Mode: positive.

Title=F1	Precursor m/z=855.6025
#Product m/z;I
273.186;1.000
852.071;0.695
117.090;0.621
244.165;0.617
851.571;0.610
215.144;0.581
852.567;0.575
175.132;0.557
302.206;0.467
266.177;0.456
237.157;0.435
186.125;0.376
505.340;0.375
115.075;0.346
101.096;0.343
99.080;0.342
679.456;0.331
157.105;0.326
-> Fragments with one fitting formula: 115.075 C6H11O2+, 101.096 C6H13O+. No confident formula. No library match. RT = 513 s

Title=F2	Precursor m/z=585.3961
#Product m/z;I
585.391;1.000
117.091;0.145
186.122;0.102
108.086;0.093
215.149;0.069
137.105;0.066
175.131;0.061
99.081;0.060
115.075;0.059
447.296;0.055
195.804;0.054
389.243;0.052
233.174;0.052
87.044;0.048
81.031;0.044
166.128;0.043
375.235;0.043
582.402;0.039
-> Fragments with one fitting formula: 117.091 C6H13O2+, 115.075 C6H11O2+, 99.081 C6H11O+, 87.044 C4H7O2+. No confident formula. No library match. RT = 513 s

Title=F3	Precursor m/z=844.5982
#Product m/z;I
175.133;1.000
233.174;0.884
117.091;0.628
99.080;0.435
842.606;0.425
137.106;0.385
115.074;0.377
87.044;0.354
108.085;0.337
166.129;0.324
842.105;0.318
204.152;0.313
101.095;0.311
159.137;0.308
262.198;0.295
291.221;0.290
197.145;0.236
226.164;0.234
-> Fragments with one fitting formula: 117.091 C6H13O2+, 87.044 C4H7O2+. No confident formula. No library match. RT = 514 s

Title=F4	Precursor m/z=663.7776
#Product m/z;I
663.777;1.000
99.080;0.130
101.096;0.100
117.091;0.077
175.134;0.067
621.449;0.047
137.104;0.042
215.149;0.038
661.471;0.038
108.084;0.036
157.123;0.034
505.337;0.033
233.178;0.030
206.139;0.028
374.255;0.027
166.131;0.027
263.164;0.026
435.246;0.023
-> Fragments with one fitting formula: 117.091 C6H13O2+, 101.096 C6H13O+. No confident formula. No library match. RT = 514 s

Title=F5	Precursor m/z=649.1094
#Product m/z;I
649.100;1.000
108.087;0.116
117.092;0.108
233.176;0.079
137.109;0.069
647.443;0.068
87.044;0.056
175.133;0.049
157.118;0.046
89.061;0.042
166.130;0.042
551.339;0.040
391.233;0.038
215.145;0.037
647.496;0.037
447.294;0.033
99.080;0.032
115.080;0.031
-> Fragments with one fitting formula: 99.080 C6H11O+, 87.044 C4H7O2+. No confident formula. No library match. RT = 514 s

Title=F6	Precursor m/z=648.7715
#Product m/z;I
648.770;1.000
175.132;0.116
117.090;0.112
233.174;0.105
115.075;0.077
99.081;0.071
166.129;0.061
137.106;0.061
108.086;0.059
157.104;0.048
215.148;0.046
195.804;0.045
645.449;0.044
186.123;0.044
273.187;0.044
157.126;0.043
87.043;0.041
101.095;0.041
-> Fragments with one fitting formula: 115.075 C6H11O2+, 87.043 C4H7O2+. No confident formula. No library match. RT = 514 s

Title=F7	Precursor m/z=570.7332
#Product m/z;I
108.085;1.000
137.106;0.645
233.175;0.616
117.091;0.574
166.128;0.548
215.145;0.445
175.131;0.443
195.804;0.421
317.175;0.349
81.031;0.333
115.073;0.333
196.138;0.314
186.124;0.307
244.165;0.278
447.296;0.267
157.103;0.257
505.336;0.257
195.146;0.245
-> No confident formula. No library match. RT = 515 s

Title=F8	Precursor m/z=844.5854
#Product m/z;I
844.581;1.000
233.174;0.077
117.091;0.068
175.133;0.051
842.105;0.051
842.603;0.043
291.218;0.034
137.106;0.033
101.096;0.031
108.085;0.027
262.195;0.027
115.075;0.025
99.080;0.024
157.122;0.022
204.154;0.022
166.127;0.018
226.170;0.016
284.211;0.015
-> Tentative composition C47H84NNaO8P+. RT = 515 s.
Peak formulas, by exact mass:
m/z 99.080 C6H11O+
m/z 101.096 C6H13O+
m/z 115.075 C6H11O2+
m/z 117.091 C6H13O2+
m/z 157.122 C9H17O2+
m/z 175.133 C9H19O3+
m/z 233.174 C12H25O4+
m/z 291.218 C15H31O5+
m/z 844.581 precursor

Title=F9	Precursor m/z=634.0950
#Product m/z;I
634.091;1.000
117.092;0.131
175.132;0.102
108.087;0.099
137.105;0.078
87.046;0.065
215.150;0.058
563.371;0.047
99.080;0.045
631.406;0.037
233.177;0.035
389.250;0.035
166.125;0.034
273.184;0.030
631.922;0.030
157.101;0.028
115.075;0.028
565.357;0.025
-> Fragments with one fitting formula: 157.101 C12H13+, 117.092 C6H13O2+, 99.080 C6H11O+. No confident formula. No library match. RT = 516 s

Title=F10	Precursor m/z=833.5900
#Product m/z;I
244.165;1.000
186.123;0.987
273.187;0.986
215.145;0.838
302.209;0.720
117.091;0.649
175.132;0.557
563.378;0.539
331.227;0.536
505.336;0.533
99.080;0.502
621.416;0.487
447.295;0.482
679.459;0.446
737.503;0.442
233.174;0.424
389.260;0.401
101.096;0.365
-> Fragments with one fitting formula: 101.096 C6H13O+, 99.080 C6H11O+. No confident formula. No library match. RT = 517 s

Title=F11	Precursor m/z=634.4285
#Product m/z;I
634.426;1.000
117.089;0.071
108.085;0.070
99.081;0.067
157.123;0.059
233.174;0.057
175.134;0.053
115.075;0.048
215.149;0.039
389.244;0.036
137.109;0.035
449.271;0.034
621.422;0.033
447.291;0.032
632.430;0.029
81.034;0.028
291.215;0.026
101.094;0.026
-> Fragments with one fitting formula: 81.034 C5H5O+. No confident formula. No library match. RT = 517 s

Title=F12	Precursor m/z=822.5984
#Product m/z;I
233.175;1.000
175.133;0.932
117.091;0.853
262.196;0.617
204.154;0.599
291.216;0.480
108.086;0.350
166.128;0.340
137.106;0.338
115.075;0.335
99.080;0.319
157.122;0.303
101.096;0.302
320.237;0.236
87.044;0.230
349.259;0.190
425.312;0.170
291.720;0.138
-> Tentative composition C47H85NO8P+. RT = 518 s.
Peak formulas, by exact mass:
m/z 87.044 C4H7O2+
m/z 99.080 C6H11O+
m/z 101.096 C6H13O+
m/z 115.075 C6H11O2+
m/z 117.091 C6H13O2+
m/z 157.122 C9H17O2+
m/z 175.133 C9H19O3+
m/z 233.175 C12H25O4+
m/z 291.216 C15H31O5+
m/z 320.237 C23H30N+

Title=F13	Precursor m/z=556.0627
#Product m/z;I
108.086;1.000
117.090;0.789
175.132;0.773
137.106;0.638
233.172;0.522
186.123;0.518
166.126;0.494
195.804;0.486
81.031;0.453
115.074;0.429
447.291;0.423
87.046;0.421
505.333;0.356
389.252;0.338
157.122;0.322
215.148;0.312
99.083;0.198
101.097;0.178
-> Fragments with one fitting formula: 157.122 C9H17O2+, 101.097 C6H13O+. No confident formula. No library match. RT = 518 s

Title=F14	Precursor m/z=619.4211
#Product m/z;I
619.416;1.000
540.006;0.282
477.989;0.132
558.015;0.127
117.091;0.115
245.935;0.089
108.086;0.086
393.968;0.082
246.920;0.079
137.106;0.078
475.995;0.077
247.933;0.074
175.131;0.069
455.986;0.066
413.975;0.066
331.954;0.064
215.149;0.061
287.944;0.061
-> No confident formula. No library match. RT = 519 s

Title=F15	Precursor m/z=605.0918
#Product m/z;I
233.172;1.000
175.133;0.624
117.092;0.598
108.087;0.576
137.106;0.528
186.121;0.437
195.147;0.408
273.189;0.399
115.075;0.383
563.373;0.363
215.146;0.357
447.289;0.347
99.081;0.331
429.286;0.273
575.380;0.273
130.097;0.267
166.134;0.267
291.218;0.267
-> Fragments with one fitting formula: 166.134 C9H16N3+, 130.097 C5H12N3O+. No confident formula. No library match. RT = 519 s

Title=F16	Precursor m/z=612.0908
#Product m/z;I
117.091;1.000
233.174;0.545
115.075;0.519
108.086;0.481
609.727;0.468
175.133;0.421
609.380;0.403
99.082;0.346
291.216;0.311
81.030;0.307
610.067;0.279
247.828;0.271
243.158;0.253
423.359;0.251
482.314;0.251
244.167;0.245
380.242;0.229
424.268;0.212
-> Fragments with one fitting formula: 117.091 C6H13O2+, 115.075 C6H11O2+. No confident formula. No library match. RT = 519 s

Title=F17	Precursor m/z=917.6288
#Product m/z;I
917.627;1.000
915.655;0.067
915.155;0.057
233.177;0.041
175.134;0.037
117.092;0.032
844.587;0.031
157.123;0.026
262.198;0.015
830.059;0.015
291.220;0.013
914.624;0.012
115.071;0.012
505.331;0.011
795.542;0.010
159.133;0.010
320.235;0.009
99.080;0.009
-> Fragments with one fitting formula: 157.123 C9H17O2+, 99.080 C6H11O+. No confident formula. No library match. RT = 520 s

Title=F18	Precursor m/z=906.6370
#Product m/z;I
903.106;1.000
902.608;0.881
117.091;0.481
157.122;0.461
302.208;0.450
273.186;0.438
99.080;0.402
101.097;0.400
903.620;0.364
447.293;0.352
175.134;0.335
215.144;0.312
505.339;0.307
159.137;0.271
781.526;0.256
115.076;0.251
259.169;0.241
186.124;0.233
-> Fragments with one fitting formula: 157.122 C9H17O2+, 117.091 C6H13O2+, 115.076 C6H11O2+, 101.097 C6H13O+, 99.080 C6H11O+. No confident formula. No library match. RT = 520 s

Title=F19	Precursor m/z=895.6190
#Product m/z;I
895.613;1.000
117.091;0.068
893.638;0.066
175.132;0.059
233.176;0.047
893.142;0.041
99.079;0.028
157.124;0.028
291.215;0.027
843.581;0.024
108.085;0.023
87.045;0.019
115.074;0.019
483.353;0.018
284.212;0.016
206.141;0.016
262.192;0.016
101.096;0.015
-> Fragments with one fitting formula: 117.091 C6H13O2+, 101.096 C6H13O+. No confident formula. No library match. RT = 520 s

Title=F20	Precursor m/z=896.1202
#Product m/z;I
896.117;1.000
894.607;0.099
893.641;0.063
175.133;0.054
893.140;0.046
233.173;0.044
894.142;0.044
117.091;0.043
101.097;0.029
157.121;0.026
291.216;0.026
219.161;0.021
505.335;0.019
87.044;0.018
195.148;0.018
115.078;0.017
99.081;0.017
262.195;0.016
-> Fragments with one fitting formula: 101.097 C6H13O+, 99.081 C6H11O+, 87.044 C4H7O2+. No confident formula. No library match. RT = 521 s

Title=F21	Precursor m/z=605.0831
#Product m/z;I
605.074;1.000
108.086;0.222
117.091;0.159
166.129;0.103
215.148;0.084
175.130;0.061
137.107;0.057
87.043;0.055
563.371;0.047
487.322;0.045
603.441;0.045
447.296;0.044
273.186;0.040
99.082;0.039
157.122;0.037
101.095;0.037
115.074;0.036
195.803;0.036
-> Fragments with one fitting formula: 157.122 C9H17O2+, 137.107 C8H13N2+, 117.091 C6H13O2+. No confident formula. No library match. RT = 521 s

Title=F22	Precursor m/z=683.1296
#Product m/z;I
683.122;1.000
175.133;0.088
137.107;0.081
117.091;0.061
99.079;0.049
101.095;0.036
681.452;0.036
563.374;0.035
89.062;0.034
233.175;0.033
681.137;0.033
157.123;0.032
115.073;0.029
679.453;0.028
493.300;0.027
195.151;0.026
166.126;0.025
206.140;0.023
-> Fragments with one fitting formula: 137.107 C8H13N2+. No confident formula. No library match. RT = 522 s

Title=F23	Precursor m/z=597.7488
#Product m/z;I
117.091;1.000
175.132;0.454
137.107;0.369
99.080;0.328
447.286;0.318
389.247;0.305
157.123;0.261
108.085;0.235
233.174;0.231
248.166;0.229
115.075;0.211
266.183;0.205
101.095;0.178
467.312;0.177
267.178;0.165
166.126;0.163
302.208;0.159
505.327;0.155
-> Fragments with one fitting formula: 157.123 C9H17O2+, 137.107 C8H13N2+, 115.075 C6H11O2+. No confident formula. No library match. RT = 523 s

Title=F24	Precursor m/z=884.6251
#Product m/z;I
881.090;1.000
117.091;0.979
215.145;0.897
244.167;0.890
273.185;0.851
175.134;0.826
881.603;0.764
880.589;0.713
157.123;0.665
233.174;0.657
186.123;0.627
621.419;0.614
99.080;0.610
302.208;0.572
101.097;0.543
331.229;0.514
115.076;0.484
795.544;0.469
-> Fragments with one fitting formula: 157.123 C9H17O2+, 117.091 C6H13O2+, 115.076 C6H11O2+, 101.097 C6H13O+, 99.080 C6H11O+. No confident formula. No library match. RT = 523 s

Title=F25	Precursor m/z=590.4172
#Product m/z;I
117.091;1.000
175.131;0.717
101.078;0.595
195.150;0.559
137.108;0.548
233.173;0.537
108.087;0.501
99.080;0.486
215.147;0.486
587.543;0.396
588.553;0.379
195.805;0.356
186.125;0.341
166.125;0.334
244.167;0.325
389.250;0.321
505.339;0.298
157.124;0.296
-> Fragments with one fitting formula: 137.108 C8H13N2+, 117.091 C6H13O2+. No confident formula. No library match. RT = 523 s
